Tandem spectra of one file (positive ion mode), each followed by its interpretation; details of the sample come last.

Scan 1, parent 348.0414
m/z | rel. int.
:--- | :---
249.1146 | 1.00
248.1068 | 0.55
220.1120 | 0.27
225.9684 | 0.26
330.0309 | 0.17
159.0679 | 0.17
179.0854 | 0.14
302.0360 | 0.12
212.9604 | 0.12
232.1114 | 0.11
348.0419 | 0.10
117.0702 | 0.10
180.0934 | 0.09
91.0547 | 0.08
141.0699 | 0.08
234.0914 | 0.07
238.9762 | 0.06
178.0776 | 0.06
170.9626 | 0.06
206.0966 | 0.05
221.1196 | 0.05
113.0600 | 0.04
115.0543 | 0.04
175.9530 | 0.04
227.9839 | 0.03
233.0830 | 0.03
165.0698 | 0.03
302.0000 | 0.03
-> Neutral losses: H2O to 330.0309, CH2O2 to 302.0360. Low-mass fragments fit 141.0699 C11H9+, 117.0702 C9H9+, 91.0547 C7H7+. No formula scored well. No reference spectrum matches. Elutes at 9.0 min.

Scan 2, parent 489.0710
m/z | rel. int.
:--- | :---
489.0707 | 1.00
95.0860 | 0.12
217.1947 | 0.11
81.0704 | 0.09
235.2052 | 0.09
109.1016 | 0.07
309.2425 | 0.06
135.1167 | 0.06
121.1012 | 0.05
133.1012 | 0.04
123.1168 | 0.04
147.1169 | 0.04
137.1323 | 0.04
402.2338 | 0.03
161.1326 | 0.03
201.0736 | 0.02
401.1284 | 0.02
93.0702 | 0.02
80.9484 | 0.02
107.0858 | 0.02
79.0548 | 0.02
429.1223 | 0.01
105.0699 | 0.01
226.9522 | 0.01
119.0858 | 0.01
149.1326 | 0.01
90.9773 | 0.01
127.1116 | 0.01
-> Low-mass fragments fit 161.1326 C12H17+, 149.1326 C11H17+, 147.1169 C11H15+, 137.1323 C10H17+, 135.1167 C10H15+, 133.1012 C10H13+, 127.1116 C8H15O+, 123.1168 C9H15+, 121.1012 C9H13+, 119.0858 C9H11+, 109.1016 C8H13+, 107.0858 C8H11+, 105.0699 C8H9+, 95.0860 C7H11+, 93.0702 C7H9+, 81.0704 C6H9+, 79.0548 C6H7+. No formula scored well. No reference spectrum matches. Elutes at 9.0 min.

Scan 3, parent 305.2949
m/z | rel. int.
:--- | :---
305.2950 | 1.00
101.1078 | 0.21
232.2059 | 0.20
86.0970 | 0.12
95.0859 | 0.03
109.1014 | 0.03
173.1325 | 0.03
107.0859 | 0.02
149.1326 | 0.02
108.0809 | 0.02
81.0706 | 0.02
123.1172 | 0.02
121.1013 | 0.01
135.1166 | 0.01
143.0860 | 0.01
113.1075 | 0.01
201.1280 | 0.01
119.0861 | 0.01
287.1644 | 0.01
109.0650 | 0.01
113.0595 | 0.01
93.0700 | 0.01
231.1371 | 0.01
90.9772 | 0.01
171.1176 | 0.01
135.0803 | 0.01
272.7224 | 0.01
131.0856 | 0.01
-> Best ion formula, uncertain: C20H37N2+. Elutes at 9.1 min.
Fragment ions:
- 305.2950 C20H37N2+ precursor
- 232.2059 C16H26N+
- 149.1326 C11H17+
- 143.0860 C11H11+
- 135.1166 C10H15+
- 131.0856 C10H11+
- 123.1172 C9H15+
- 121.1013 C9H13+
- 119.0861 C9H11+
- 113.1075 C6H13N2+
- 109.1014 C8H13+
- 108.0809 C7H10N+
- 107.0859 C8H11+
- 101.1078 C5H13N2+
- 95.0859 C7H11+
- 93.0700 C7H9+
- 86.0970 C5H12N+
- 81.0706 C6H9+

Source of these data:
Source given for the study: environmental samples
MS platform: Q Exactive
Preparation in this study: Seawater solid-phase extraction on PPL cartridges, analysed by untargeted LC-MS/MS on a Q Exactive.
Extract: PPL solid-phase extraction
Material: coastal sea water DOM
Dataset: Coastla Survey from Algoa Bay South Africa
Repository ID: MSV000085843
